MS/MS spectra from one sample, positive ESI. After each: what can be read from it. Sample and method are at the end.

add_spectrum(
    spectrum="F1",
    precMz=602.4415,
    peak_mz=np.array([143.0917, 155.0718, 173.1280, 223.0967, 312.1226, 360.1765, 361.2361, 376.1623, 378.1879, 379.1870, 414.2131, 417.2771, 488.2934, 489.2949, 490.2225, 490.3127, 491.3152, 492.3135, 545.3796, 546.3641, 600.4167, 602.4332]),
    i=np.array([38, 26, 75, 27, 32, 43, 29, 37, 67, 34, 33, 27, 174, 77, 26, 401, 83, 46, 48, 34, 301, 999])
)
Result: Best ion formula, uncertain: C34H61NNaO6+. A better scan would help confirm this. Eluted at 8.9 min.

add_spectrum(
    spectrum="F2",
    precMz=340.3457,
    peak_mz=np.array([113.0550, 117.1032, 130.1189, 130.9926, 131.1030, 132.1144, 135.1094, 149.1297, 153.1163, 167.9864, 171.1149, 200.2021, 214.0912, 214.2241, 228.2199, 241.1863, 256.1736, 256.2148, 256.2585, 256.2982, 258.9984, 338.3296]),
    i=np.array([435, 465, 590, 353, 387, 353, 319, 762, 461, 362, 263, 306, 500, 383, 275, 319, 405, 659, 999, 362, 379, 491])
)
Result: Small ions: 132.1144 C5H14N3O+, 117.1032 C5H13N2O+. Eluted at 9.0 min.

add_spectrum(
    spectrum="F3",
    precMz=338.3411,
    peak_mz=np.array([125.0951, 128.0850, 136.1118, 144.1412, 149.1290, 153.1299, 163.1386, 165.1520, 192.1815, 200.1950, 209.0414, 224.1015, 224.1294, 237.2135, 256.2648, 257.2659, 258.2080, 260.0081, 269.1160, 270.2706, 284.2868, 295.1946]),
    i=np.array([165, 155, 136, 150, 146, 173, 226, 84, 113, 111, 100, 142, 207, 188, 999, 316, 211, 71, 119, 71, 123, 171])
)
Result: Best ion formula, uncertain: C22H44NO+. Some main peaks are unassigned, so the spectrum may be mixed. Eluted at 9.0 min.

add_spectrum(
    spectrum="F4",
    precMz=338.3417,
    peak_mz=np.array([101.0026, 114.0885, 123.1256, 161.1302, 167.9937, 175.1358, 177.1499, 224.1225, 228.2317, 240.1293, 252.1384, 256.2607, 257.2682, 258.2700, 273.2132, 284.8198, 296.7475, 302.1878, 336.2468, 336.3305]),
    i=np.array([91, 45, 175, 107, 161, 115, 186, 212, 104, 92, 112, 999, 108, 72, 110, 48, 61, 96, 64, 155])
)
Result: Best ion formula, uncertain: C22H44NO+. Some main peaks are unassigned, so the spectrum may be mixed. Eluted at 9.0 min.

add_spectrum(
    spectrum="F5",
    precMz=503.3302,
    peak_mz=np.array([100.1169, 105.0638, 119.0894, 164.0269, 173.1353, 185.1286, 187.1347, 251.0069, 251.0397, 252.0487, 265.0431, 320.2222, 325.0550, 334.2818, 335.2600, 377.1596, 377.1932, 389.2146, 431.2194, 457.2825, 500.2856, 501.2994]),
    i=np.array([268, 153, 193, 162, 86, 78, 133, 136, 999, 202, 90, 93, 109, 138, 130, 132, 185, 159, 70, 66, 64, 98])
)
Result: Best ion formula, uncertain: C30H48O4P+. A better scan would help confirm this. Some main peaks are unassigned, so the spectrum may be mixed. Eluted at 9.0 min.

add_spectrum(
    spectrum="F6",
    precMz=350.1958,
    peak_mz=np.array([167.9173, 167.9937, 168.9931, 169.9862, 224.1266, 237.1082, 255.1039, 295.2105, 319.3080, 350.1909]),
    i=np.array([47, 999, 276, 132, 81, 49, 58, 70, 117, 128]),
    ann=["", "C7H6NS2+ (C13H26 lost)", "", "", "", "", "", "", "", ""]
)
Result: Best ion formula, uncertain: C20H32NS2+. A better scan would help confirm this. Confidence 0.72. Eluted at 9.0 min.

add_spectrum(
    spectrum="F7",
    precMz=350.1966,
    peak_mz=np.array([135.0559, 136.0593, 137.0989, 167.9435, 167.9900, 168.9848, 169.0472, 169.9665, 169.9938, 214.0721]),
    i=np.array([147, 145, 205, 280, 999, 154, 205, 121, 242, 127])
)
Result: Best ion formula, uncertain: C20H32NS2+. A better scan would help confirm this. Eluted at 9.1 min.

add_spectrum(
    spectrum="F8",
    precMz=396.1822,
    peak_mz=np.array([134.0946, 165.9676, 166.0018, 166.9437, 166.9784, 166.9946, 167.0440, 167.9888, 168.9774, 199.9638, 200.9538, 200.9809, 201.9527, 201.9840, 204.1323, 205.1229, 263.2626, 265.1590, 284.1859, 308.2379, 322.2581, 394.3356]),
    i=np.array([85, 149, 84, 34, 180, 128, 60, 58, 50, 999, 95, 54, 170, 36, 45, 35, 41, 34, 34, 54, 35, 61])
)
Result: Best ion formula, uncertain: C21H34NS3+. A better scan would help confirm this. Eluted at 9.1 min.

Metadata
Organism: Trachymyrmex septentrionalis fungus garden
Instrument: maXis
Extract: dichloromethane-methanol 2:1
Material: fungus garden
Latitude and longitude as deposited: 34.39 N, 79.00 W
Method: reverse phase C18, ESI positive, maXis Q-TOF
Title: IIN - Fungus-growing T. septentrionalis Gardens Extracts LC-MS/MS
Tags: Trachymyrmex septentrionalis, Fungus-growing ants
